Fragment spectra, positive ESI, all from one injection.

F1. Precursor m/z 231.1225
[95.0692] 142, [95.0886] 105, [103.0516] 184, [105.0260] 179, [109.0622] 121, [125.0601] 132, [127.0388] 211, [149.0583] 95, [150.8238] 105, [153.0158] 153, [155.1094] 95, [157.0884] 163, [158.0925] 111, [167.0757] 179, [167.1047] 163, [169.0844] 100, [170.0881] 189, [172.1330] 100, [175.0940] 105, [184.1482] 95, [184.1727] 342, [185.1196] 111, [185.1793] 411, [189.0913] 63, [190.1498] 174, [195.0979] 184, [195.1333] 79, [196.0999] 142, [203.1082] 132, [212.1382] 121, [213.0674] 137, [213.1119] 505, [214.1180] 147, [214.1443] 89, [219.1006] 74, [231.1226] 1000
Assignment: Ion formula probably C11H19O5+. A better scan would help confirm this. Much of the strong signal is not assigned to this ion. Retention 2.6 min.

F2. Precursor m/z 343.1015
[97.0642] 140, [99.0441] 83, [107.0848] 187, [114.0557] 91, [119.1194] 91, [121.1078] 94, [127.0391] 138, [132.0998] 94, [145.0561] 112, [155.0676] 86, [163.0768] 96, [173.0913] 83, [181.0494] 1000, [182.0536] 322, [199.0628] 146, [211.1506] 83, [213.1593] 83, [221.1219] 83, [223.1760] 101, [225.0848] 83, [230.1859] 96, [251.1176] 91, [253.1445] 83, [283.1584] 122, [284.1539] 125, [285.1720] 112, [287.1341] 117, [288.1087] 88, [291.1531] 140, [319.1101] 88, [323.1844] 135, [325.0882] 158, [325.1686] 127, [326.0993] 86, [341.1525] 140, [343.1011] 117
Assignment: Ion formula probably C15H19O9+. A better scan would help confirm this. Retention 2.8 min.

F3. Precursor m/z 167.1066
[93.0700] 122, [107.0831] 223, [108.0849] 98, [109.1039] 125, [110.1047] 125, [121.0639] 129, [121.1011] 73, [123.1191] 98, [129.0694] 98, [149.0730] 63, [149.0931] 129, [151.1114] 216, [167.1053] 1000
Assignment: C10H15O2+; most likely C10H14O2 as [M+H]+. No structure assigned. Retention 2.7 min.

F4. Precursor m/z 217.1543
[81.0685] 71 <C6H9+>, [87.0562] 125 <C3H7N2O+>, [95.0858] 230 <C7H11+>, [95.1101] 105, [96.0857] 64, [113.0970] 438 <C7H13O+>, [121.1007] 144 <C9H13+ (CH8N2O3 lost)>, [125.0937] 54, [131.0850] 69, [137.0632] 78, [139.0779] 58, [139.1112] 985 <C9H15O+ (CH6N2O2 lost)>, [154.9535] 54, [155.0676] 60, [155.1072] 65 <C9H15O2+ (CH6N2O lost)>, [156.1386] 95 <C9H18NO+ (CH3NO2 lost)>, [157.0636] 71, [157.1231] 766 <C9H17O2+ (CH4N2O lost)>, [158.1291] 110, [159.1085] 52, [159.1366] 52 <C9H19O2+ (CH2N2O lost)>, [170.9752] 52, [174.0537] 52, [174.0704] 75, [174.1450] 138, [181.0836] 58, [183.1006] 78, [189.0935] 120, [191.1080] 93, [199.1020] 67, [199.1111] 52, [199.1432] 114 <C10H19N2O2+ (H2O lost)>, [200.1423] 54, [201.0881] 58, [201.1211] 58 <C9H17N2O3+ (CH4 lost)>, [217.1543] 1000 <C10H21N2O3+ (precursor)>
Assignment: Ion formula probably C10H21N2O3+. A better scan would help confirm this. Estimated probability 0.71. Retention 2.8 min.

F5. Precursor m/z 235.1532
[83.0767] 72, [97.1025] 252 <C7H13+>, [101.0344] 122, [101.0577] 76, [107.0893] 86, [108.0888] 97, [125.0554] 144, [125.0964] 684 <C8H13O+>, [126.1043] 90, [127.0745] 176 <C7H11O2+>, [128.1161] 140, [137.0930] 108, [143.0534] 94, [143.1057] 874 <C8H15O2+ (C3H8O3 lost)>, [143.1524] 72, [144.1132] 119, [153.0919] 90 <C9H13O2+ (C2H10O3 lost)>, [171.0996] 108, [174.0611] 86, [174.1215] 112, [175.1189] 76, [177.0798] 112, [181.0558] 101, [184.0614] 76, [189.0910] 90, [193.1297] 115, [200.1387] 76, [202.8355] 76, [217.1432] 1000 <C11H21O4+ (H2O lost)>, [217.2031] 104, [218.1496] 180, [219.0148] 79, [219.1004] 122, [219.1445] 101, [221.9689] 130, [223.0800] 90
Assignment: Ion formula probably C11H23O5+. Estimated probability 0.54. Retention 2.7 min.

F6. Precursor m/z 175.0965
[83.0855] 42 <C6H11+ (C2H4O4 lost)>, [87.0828] 21, [94.0755] 37, [95.0826] 26, [97.0678] 34, [110.1044] 25, [111.0799] 236 <C7H11O+ (CH2O2 + H2O lost)>, [111.1098] 26, [112.0817] 47, [113.0558] 31, [113.0939] 93, [129.0923] 80 <C7H13O2+ (CH2O2 lost)>, [131.0906] 37, [131.1066] 31 <C7H15O2+ (CO2 lost)>, [139.0751] 62 <C8H11O2+ (2 H2O lost)>, [147.0444] 16, [156.1180] 39, [157.0856] 397 <C8H13O3+ (H2O lost)>, [157.1172] 38, [157.8345] 19, [158.0948] 36, [159.0887] 33, [160.0917] 20, [175.0962] 1000 <C8H15O4+ (precursor)>
Assignment: C8H15O4+; most likely C8H14O4 as [M+H]+. No structure assigned. Estimated probability 0.80. Retention 2.7 min.
Ranked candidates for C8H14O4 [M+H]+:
- methyl (2R,6R)-2-hydroxy-6-methyloxane-2-carboxylate, COC(=O)C1(O)CCCC(C)O1: 11%
- none of these: 89%

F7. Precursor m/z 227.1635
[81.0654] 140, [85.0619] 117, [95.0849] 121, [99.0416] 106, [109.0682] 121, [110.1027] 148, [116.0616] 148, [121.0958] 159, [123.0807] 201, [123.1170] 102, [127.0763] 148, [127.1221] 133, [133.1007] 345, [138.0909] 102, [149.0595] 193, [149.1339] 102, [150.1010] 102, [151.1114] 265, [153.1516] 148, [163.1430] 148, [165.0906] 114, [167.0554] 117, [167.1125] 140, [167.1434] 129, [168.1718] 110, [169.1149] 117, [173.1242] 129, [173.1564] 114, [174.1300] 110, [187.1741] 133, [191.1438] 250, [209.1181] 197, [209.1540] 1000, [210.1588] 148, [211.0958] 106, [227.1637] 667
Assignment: Ion formula C13H23O3+; adduct and structure open. Retention 2.8 min.

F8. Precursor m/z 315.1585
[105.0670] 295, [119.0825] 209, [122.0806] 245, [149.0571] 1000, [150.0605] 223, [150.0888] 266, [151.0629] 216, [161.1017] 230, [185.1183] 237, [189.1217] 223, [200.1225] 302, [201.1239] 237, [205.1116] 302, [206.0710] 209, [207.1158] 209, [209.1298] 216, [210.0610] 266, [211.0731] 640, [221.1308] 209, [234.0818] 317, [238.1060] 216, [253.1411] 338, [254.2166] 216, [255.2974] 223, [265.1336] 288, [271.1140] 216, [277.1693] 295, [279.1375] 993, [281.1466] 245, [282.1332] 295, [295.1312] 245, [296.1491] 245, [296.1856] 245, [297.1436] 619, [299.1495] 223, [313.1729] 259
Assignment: Ion formula C19H23O4+; adduct and structure open. A better scan would help confirm this. Much of the strong signal is not assigned to this ion. Retention 2.8 min.

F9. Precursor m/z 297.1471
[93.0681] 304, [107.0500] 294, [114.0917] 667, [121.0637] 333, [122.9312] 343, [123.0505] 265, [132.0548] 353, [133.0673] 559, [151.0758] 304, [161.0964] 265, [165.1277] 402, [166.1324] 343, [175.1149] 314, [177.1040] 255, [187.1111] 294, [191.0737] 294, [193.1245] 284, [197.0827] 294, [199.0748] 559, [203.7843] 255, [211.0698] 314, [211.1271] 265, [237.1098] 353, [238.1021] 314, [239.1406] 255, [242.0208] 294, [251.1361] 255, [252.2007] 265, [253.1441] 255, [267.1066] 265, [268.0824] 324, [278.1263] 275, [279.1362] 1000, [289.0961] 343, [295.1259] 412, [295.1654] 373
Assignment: Ion formula probably C19H21O3+. A better scan would help confirm this. Much of the strong signal is not assigned to this ion. Retention 2.7 min.

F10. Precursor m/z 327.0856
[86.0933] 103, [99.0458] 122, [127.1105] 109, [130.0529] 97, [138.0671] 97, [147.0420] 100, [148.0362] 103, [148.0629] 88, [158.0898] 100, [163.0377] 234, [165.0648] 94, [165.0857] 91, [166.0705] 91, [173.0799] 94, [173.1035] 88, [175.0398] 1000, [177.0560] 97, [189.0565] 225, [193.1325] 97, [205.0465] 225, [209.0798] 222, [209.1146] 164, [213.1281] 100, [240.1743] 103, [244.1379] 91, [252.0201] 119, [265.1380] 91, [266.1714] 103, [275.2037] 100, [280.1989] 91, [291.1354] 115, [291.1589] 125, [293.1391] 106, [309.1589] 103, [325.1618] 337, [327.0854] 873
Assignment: Ion formula probably C18H15O6+. A better scan would help confirm this. Retention 2.7 min.

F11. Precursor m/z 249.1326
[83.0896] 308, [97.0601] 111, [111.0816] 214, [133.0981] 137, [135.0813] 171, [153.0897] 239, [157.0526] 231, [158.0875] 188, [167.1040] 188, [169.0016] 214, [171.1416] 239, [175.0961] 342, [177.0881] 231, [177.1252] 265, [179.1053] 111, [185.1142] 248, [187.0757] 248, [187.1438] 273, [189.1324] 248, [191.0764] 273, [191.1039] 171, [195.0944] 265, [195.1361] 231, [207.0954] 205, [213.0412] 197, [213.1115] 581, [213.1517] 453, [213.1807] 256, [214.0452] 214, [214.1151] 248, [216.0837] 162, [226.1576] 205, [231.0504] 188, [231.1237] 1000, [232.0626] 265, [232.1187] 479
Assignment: Ion formula C11H21O6+; adduct and structure open. A better scan would help confirm this. Much of the strong signal is not assigned to this ion. Retention 2.7 min.

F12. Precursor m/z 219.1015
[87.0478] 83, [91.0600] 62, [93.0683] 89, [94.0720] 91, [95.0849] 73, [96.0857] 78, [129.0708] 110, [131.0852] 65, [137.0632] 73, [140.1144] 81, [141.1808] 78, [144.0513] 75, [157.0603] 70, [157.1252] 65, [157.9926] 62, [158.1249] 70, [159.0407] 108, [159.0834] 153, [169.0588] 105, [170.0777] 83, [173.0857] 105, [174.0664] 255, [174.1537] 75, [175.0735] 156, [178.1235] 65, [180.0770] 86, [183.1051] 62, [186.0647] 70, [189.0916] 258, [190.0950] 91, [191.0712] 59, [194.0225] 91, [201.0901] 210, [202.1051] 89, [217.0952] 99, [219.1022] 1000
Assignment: Ion formula C13H15O3+; adduct and structure open. Retention 2.8 min.

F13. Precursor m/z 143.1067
[83.0842] 218 <C6H11+ (C2H4O2 lost)>, [97.0991] 623, [98.0733] 159, [98.8816] 64, [107.0896] 114, [118.9781] 59, [125.0952] 1000 <C8H13O+ (H2O lost)>, [126.0980] 91, [126.1270] 82, [127.0771] 114 <C7H11O2+ (CH4 lost)>, [143.1066] 900 <C8H15O2+ (precursor)>
Assignment: C8H15O2+; most likely C8H14O2 as [M+H]+. No structure assigned. Likely class: Lactones. A better scan would help confirm this. Estimated probability 0.92. Retention 2.7 min.
Ranked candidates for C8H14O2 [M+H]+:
- CCCC1CCCC(=O)O1: 34%
- gamma-Octanolactone, CCCCC1CCC(=O)O1: 11%
- none of these: 55%

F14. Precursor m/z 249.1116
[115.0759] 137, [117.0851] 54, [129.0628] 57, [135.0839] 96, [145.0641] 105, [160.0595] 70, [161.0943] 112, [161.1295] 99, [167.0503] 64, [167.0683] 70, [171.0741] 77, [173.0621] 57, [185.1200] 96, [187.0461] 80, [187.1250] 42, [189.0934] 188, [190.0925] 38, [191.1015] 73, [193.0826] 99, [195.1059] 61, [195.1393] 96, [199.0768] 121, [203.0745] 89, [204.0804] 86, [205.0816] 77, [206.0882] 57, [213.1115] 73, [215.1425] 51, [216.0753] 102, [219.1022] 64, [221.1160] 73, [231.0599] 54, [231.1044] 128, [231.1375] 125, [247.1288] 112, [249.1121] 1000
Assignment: Ion formula C14H17O4+; adduct and structure open. A better scan would help confirm this. Retention 2.8 min.

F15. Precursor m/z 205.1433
[95.0858] 76 <C7H11+>, [97.0478] 70, [97.0667] 408 <C6H9O+>, [97.1014] 70 <C7H13+>, [99.0813] 62 <C6H11O+>, [105.0671] 45, [123.0486] 72, [123.0803] 123 <C8H11O+ (C2H10O3 lost)>, [123.1392] 38, [137.1099] 76, [140.9893] 51, [141.0914] 1000 <C8H13O2+ (C2H8O2 lost)>, [142.0939] 117, [145.1219] 51 <C8H17O2+ (C2H4O2 lost)>, [149.1049] 53, [152.8709] 64, [159.0610] 72, [159.1000] 70 <C8H15O3+ (C2H6O lost)>, [165.0846] 42, [169.0823] 66, [169.1161] 55, [169.1522] 79, [187.0680] 49, [187.1331] 399 <C10H19O3+ (H2O lost)>, [188.1236] 34, [189.0863] 79, [194.0699] 64, [205.1429] 265 <C10H21O4+ (precursor)>
Assignment: C10H21O4+; most likely C10H20O4 as [M+H]+. No structure assigned. Estimated probability 0.89. Retention 2.7 min.

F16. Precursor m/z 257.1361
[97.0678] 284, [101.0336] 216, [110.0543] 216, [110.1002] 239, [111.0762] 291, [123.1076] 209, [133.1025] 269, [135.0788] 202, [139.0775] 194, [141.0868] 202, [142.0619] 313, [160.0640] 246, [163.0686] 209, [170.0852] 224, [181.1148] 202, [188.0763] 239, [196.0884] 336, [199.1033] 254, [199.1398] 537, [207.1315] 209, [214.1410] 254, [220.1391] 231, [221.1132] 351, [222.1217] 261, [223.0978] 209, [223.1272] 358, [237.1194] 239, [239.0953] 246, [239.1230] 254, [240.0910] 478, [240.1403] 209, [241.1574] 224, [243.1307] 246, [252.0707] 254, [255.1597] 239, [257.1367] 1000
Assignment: Ion formula C11H22NaO5+; adduct and structure open. This ion alone may not settle the call. Much of the strong signal is not assigned to this ion. Retention 2.7 min.

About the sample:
Sample origin: Homo sapiens
MS platform: maXis
Study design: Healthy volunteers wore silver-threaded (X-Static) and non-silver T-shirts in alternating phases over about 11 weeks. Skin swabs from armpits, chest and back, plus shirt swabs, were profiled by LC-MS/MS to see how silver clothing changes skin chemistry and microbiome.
This injection: method: reverse phase C18, positive ESI, Maxis Impact II; clinical group: healthy; material: skin swab, lower back; time: Week 12
Study: Lululemon clothes study
Keywords: clothes, beauty
